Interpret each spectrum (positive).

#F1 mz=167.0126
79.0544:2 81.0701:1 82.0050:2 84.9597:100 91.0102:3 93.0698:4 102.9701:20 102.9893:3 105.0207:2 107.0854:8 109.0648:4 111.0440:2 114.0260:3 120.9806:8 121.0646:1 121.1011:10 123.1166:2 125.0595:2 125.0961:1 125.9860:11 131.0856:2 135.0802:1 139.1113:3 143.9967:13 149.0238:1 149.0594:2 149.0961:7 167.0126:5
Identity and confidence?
Likely inorganic or metal-containing ion. (p = 0.80). Observed at 514 s.

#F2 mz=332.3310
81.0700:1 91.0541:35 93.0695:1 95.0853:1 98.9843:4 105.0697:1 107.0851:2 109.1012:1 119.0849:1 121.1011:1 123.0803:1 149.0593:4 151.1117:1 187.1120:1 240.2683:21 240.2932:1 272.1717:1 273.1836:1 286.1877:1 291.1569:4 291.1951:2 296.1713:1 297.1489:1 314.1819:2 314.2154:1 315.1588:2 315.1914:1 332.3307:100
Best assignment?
[M]+ of C23H42N; probably Benzyl-dimethyl-tetradecylammonium, CCCCCCCCCCCCCC[N+](C)(C)Cc1ccccc1 or a near isomer. Class: Benzene and substituted derivatives. (p = 0.88). Observed at 556 s.
Ranked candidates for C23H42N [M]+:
  Benzyl-dimethyl-tetradecylammonium, CCCCCCCCCCCCCC[N+](C)(C)Cc1ccccc1 (44%)
  something else (56%)
Peaks:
  91.0541 = C7H7+
  95.0853 = C7H11+
  107.0851 = C8H11+
  240.2683 = C16H34N+ loss of C7H8
  332.3307 = precursor

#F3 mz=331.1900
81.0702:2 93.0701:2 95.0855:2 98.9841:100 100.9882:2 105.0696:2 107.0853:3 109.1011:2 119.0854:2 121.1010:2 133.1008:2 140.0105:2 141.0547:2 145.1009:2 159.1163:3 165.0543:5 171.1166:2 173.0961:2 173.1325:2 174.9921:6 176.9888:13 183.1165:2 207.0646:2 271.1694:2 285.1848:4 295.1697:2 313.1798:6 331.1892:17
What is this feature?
Composition C20H27O4+; not identified further. Much of the strong signal is not assigned to this ion. Observed at 557 s.

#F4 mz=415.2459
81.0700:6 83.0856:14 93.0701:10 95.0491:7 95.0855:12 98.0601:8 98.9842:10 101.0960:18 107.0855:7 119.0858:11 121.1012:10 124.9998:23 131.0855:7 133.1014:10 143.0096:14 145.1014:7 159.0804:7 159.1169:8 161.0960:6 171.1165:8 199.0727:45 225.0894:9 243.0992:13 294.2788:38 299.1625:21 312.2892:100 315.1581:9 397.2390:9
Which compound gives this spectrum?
By mass alone: 171.1165 C13H15+, 159.1169 C12H15+, 145.1014 C11H13+, 133.1014 C10H13+, 131.0855 C10H11+, 121.1012 C9H13+, 119.0858 C9H11+, 107.0855 C8H11+, 101.0960 C6H13O+, 98.0601 C5H8NO+, 95.0855 C7H11+, 95.0491 C6H7O+, 93.0701 C7H9+, 83.0856 C6H11+, 81.0700 C6H9+. No formula scored well. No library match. Observed at 566 s.

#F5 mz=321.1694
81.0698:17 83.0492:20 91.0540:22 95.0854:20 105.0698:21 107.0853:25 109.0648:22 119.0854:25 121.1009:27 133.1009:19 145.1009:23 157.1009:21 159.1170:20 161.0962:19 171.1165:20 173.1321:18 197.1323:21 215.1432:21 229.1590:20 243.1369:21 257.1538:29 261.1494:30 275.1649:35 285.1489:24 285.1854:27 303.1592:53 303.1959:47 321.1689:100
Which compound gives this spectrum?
Ion C18H25O5+, likely [M+H]+ of C18H24O5; structure open. (p = 0.89). Observed at 497 s.
Peaks:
  81.0698 = C6H9+
  83.0492 = C5H7O+
  91.0540 = C7H7+
  95.0854 = C7H11+
  105.0698 = C8H9+
  107.0853 = C8H11+
  109.0648 = C7H9O+
  119.0854 = C9H11+
  121.1009 = C9H13+
  133.1009 = C10H13+ loss of C8H12O5
  145.1009 = C11H13+ loss of C7H12O5
  157.1009 = C12H13+ loss of C6H12O5
  159.1170 = C12H15+ loss of C6H10O5
  161.0962 = C11H13O+ loss of C7H12O4
  171.1165 = C13H15+ loss of C5H10O5
  173.1321 = C13H17+ loss of C5H8O5
  197.1323 = C15H17+ loss of C3H8O5
  215.1432 = C15H19O+ loss of C3H6O4
  229.1590 = C16H21O+ loss of C2H4O4
  243.1369 = C16H19O2+ loss of C2H6O3
  257.1538 = C17H21O2+ loss of CH2O2 + H2O
  275.1649 = C17H23O3+ loss of CH2O2
  285.1489 = C18H21O3+ loss of 2 H2O
  303.1592 = C18H23O4+ loss of H2O
  321.1689 = precursor

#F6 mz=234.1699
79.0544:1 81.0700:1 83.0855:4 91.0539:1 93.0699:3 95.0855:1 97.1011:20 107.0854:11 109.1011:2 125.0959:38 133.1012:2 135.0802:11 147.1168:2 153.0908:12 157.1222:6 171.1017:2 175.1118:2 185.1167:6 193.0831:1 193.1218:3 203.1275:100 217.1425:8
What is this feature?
[M+NH4]+ of C11H20O4; best candidate, uncertain: Dimethyl azelate, COC(=O)CCCCCCCC(=O)OC. Class: Fatty Acyls. (p = 0.52). Observed at 554 s.
Ranked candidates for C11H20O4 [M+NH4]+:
  Dimethyl azelate, COC(=O)CCCCCCCC(=O)OC (52%)
  10-Methoxy-10-oxodecanoic acid, COC(=O)CCCCCCCCC(=O)O (6%)
  something else (42%)
Peaks:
  83.0855 = C6H11+ loss of C5H13NO4
  97.1011 = C7H13+ loss of C4H11NO4
  107.0854 = C8H11+ loss of C3H13NO4
  125.0959 = C8H13O+ loss of C3H11NO3
  135.0802 = C9H11O+ loss of C2H13NO3
  153.0908 = C9H13O2+ loss of C2H11NO2
  157.1222 = C9H17O2+ loss of C2H7NO2
  185.1167 = C10H17O3+ loss of CH7NO
  203.1275 = C10H19O4+ loss of CH5N
  217.1425 = C11H21O4+ loss of NH3

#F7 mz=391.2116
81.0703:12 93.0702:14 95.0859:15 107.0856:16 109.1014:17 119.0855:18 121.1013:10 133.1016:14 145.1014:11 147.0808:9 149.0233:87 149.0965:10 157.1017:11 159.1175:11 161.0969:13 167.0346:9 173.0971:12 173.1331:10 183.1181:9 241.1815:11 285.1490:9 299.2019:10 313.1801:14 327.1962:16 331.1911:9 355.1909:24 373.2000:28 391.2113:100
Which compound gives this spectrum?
Ion C22H31O6+, likely [M+H]+ of C22H30O6; structure open. (p = 0.85). Observed at 528 s.
Ranked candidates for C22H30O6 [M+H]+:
  Neoquassin, COC1=CC(C)C2CC3OC(O)CC4C(C)=C(OC)C(=O)C(C2(C)C1=O)C34C (26%)
  something else (74%)
Peaks:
  81.0703 = C6H9+
  93.0702 = C7H9+
  95.0859 = C7H11+
  107.0856 = C8H11+
  109.1014 = C8H13+
  119.0855 = C9H11+
  121.1013 = C9H13+
  133.1016 = C10H13+
  145.1014 = C11H13+
  147.0808 = C10H11O+
  149.0233 = C8H5O3+
  149.0965 = C10H13O+
  157.1017 = C12H13+
  159.1175 = C12H15+
  161.0969 = C11H13O+
  167.0346 = C8H7O4+
  173.1331 = C13H17+
  285.1490 = C18H21O3+ loss of C4H10O3
  313.1801 = C20H25O3+ loss of C2H6O3
  355.1909 = C22H27O4+ loss of 2 H2O
  373.2000 = C22H29O5+ loss of H2O
  391.2113 = precursor

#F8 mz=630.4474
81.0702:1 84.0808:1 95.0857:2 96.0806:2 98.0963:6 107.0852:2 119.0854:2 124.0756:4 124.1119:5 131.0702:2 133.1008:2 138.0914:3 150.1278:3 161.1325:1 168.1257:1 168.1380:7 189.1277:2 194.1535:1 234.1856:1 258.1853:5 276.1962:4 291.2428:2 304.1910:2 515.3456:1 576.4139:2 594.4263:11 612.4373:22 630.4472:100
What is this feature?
Ion C36H60N3O6+, likely [M+H]+ of C36H59N3O6; structure open. (p = 0.85). Observed at 537 s.
Peaks:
  81.0702 = C6H9+
  84.0808 = C5H10N+
  95.0857 = C7H11+
  96.0806 = C6H10N+
  98.0963 = C6H12N+
  107.0852 = C8H11+
  119.0854 = C9H11+
  124.0756 = C7H10NO+
  124.1119 = C8H14N+
  131.0702 = C6H11O3+
  133.1008 = C10H13+
  138.0914 = C8H12NO+
  150.1278 = C10H16N+
  161.1325 = C12H17+
  168.1380 = C10H18NO+
  189.1277 = C13H17O+
  194.1535 = C12H20NO+
  234.1856 = C15H24NO+
  258.1853 = C17H24NO+
  276.1962 = C17H26NO2+
  291.2428 = C18H31N2O+
  304.1910 = C18H26NO3+
  576.4139 = C36H54N3O3+ loss of 3 H2O
  594.4263 = C36H56N3O4+ loss of 2 H2O
  612.4373 = C36H58N3O5+ loss of H2O
  630.4472 = precursor

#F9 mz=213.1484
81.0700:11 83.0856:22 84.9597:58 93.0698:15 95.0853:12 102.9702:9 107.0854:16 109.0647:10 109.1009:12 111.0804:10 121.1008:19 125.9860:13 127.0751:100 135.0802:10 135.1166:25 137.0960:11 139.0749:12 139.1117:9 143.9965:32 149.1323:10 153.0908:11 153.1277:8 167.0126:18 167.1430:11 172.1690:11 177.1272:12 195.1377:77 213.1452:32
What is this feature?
Ion C12H21O3+, likely [M+H]+ of C12H20O3; structure open. (p = 0.88). Observed at 522 s.
Peaks:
  81.0700 = C6H9+ loss of C6H12O3
  83.0856 = C6H11+ loss of C6H10O3
  93.0698 = C7H9+ loss of C5H12O3
  95.0853 = C7H11+ loss of C5H10O3
  107.0854 = C8H11+ loss of C4H10O3
  109.0647 = C7H9O+ loss of C5H12O2
  109.1009 = C8H13+ loss of C4H8O3
  111.0804 = C7H11O+ loss of C5H10O2
  121.1008 = C9H13+ loss of C3H8O3
  127.0751 = C7H11O2+ loss of C5H10O
  135.0802 = C9H11O+ loss of C3H10O2
  135.1166 = C10H15+ loss of C2H6O3
  137.0960 = C9H13O+ loss of C3H8O2
  139.0749 = C8H11O2+ loss of C4H10O
  139.1117 = C9H15O+ loss of C3H6O2
  149.1323 = C11H17+ loss of CH2O2 + H2O
  153.0908 = C9H13O2+ loss of C3H8O
  153.1277 = C10H17O+ loss of C2H4O2
  167.1430 = C11H19O+ loss of CH2O2
  177.1272 = C12H17O+ loss of 2 H2O
  195.1377 = C12H19O2+ loss of H2O

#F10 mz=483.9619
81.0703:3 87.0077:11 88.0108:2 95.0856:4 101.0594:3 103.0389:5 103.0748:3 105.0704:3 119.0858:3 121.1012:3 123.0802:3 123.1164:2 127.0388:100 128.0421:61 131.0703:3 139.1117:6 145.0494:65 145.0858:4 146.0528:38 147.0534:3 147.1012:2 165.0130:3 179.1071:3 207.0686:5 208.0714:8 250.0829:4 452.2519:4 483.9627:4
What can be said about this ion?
By mass alone: 145.0494 C6H9O4+, 139.1117 C9H15O+, 127.0388 C6H7O3+, 103.0389 C4H7O3+, 87.0077 C3H3O3+. No formula scored well. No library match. Observed at 506 s.

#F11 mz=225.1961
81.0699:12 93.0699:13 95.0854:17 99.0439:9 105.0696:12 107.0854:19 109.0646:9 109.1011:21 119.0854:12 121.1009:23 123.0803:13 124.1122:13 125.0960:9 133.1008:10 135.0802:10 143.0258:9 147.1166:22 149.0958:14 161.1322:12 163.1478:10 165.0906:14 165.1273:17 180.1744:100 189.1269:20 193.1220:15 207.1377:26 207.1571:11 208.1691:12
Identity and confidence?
Composition C13H25N2O+; not identified further. A better scan would help confirm this. (p = 0.96). Observed at 494 s.
Peaks:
  81.0699 = C6H9+ loss of C7H16N2O
  93.0699 = C7H9+ loss of C6H16N2O
  95.0854 = C7H11+ loss of C6H14N2O
  105.0696 = C8H9+ loss of C5H16N2O
  107.0854 = C8H11+ loss of C5H14N2O
  109.0646 = C7H9O+ loss of C6H16N2
  109.1011 = C8H13+ loss of C5H12N2O
  119.0854 = C9H11+ loss of C4H14N2O
  121.1009 = C9H13+ loss of C4H12N2O
  123.0803 = C8H11O+ loss of C5H14N2
  124.1122 = C8H14N+ loss of C5H11NO
  125.0960 = C8H13O+ loss of C5H12N2
  133.1008 = C10H13+ loss of C3H12N2O
  147.1166 = C11H15+ loss of C2H10N2O
  161.1322 = C12H17+ loss of CH8N2O
  163.1478 = C12H19+ loss of CH6N2O
  165.1273 = C11H17O+ loss of C2H8N2
  180.1744 = C12H22N+ loss of CH3NO
  208.1691 = C13H22NO+ loss of NH3

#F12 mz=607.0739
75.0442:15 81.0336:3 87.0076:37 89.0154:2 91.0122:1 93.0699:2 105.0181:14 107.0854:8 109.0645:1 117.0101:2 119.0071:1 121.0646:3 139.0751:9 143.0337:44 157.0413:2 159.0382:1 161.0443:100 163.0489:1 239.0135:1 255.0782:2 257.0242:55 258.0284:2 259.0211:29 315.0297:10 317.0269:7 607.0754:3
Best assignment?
By mass alone: 161.0443 C6H9O5+, 143.0337 C6H7O4+, 139.0751 C8H11O2+, 107.0854 C8H11+, 105.0181 C3H5O4+, 87.0076 C3H3O3+, 75.0442 C3H7O2+. No formula scored well. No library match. Observed at 505 s.

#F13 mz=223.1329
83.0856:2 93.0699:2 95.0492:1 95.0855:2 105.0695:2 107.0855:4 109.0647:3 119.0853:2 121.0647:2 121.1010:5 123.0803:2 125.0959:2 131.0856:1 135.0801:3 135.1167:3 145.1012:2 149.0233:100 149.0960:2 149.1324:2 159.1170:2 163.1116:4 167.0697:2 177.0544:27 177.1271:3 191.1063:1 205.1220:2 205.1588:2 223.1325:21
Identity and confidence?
Ion C13H19O3+, likely [M+H]+ of C13H18O3; structure open. Much of the strong signal is not assigned to this ion. Observed at 543 s.

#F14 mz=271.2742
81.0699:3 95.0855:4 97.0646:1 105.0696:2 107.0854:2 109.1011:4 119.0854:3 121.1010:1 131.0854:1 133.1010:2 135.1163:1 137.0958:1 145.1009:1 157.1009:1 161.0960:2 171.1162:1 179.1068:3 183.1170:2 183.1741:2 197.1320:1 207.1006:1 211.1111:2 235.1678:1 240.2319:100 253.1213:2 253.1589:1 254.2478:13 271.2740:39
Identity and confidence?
Tentatively N-[3-(methylamino)propyl]dodecanamide, CCCCCCCCCCCC(=O)NCCCNC or a related isomer (C16H34N2O, [M+H]+). (p = 0.65). Observed at 522 s.
Ranked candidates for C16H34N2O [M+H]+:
  N-[3-(methylamino)propyl]dodecanamide, CCCCCCCCCCCC(=O)NCCCNC (65%)
  something else (35%)
Peaks:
  240.2319 = C15H30NO+ loss of CH5N
  254.2478 = C16H32NO+ loss of NH3
  271.2740 = precursor

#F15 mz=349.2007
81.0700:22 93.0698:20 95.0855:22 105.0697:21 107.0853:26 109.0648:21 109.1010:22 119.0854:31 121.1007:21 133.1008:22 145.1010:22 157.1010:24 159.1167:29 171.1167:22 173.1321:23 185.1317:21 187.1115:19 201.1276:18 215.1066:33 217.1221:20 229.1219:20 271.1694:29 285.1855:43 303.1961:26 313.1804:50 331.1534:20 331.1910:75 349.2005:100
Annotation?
Ion C20H29O5+, likely [M+H]+ of C20H28O5; structure open. (p = 0.72). Observed at 507 s.
Peaks:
  81.0700 = C6H9+
  93.0698 = C7H9+
  95.0855 = C7H11+
  105.0697 = C8H9+
  107.0853 = C8H11+
  109.0648 = C7H9O+
  109.1010 = C8H13+
  119.0854 = C9H11+
  121.1007 = C9H13+
  133.1008 = C10H13+
  145.1010 = C11H13+
  157.1010 = C12H13+ loss of C8H16O5
  159.1167 = C12H15+ loss of C8H14O5
  171.1167 = C13H15+ loss of C7H14O5
  173.1321 = C13H17+ loss of C7H12O5
  185.1317 = C14H17+ loss of C6H12O5
  187.1115 = C13H15O+ loss of C7H14O4
  201.1276 = C14H17O+ loss of C6H12O4
  215.1066 = C14H15O2+ loss of C6H14O3
  217.1221 = C14H17O2+ loss of C6H12O3
  229.1219 = C15H17O2+ loss of C5H12O3
  271.1694 = C18H23O2+ loss of C2H6O3
  285.1855 = C19H25O2+ loss of CH2O2 + H2O
  303.1961 = C19H27O3+ loss of CH2O2
  313.1804 = C20H25O3+ loss of 2 H2O
  331.1910 = C20H27O4+ loss of H2O
  349.2005 = precursor

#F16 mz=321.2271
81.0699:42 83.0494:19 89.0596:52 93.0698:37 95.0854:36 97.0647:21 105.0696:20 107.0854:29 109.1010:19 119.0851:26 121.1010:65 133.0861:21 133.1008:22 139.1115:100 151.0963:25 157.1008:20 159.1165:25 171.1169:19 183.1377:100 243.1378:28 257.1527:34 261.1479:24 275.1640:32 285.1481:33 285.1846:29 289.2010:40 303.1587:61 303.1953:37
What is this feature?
Ion C16H33O6+, likely [M+H]+ of C16H32O6; structure open. (p = 0.96). Observed at 482 s.
Peaks:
  81.0699 = C6H9+
  83.0494 = C5H7O+
  89.0596 = C4H9O2+
  93.0698 = C7H9+
  95.0854 = C7H11+
  97.0647 = C6H9O+
  105.0696 = C8H9+
  107.0854 = C8H11+
  109.1010 = C8H13+
  119.0851 = C9H11+
  121.1010 = C9H13+
  133.0861 = C6H13O3+ loss of C10H20O3
  133.1008 = C10H13+ loss of C6H20O6
  139.1115 = C9H15O+ loss of C7H18O5
  151.0963 = C6H15O4+ loss of C10H18O2
  157.1008 = C12H13+ loss of C4H20O6
  159.1165 = C12H15+ loss of C4H18O6
  171.1169 = C13H15+ loss of C3H18O6
  289.2010 = C15H29O5+ loss of CH4O

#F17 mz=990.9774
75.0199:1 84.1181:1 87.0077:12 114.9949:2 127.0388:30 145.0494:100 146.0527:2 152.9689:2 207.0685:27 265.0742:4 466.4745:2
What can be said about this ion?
By mass alone: 145.0494 C6H9O4+, 127.0388 C6H7O3+, 87.0077 C3H3O3+. No formula scored well. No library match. Observed at 518 s.

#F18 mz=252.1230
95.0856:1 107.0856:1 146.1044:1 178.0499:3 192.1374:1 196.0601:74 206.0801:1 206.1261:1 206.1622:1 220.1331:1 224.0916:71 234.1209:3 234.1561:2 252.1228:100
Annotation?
[M+H]+ of C13H17NO4, probably CCOC(=O)c1cc(C(=O)OCC)c(C)nc1C. (p = 0.73). Observed at 533 s.
Ranked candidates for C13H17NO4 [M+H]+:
  CCOC(=O)c1cc(C(=O)OCC)c(C)nc1C (73%)
  diethyl 2-ethylpyridine-3,5-dicarboxylate, CCOC(=O)c1cnc(CC)c(C(=O)OCC)c1 (8%)
  something else (19%)
Peaks:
  196.0601 = C9H10NO4+ loss of C4H8
  224.0916 = C11H14NO4+ loss of C2H4
  252.1228 = precursor

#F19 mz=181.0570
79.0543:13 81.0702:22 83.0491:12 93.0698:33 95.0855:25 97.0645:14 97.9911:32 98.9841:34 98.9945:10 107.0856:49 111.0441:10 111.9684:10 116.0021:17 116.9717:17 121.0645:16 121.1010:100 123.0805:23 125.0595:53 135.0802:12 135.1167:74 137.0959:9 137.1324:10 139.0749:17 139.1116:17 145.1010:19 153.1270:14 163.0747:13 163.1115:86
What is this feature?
By mass alone: 135.0802 C9H11O+, 121.0645 C8H9O+, 111.0441 C6H7O2+, 107.0856 C8H11+, 83.0491 C5H7O+. No formula scored well. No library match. Observed at 535 s.

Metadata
Source given for the study: environmental samples
MS platform: Q Exactive
Preparation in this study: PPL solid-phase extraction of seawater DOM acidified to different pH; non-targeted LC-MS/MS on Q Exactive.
Treatment: sample pH 5 before extraction
Setting: coastal pier, seawater
Extract: PPL solid-phase extraction at pH 5
Material: seawater dissolved organic matter
Title: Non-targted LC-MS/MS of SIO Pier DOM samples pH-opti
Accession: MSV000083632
